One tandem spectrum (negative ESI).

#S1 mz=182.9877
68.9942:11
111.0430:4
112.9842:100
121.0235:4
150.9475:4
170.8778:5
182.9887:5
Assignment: Reads as inorganic or metal-containing ion. This scan alone may not settle the call. Estimated probability 0.78. Observed at 16.8 min. Collision energy 21.5.

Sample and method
Organism: Solanum lycopersicum
MS platform: Thermo Q Exactive Plus Orbitrap
Treatment: hypoxia (48 h waterlogging)
Method: C30 reversed phase, negative mode
Material: roots
Extract: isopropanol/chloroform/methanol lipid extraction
Strain: Moneymaker
Run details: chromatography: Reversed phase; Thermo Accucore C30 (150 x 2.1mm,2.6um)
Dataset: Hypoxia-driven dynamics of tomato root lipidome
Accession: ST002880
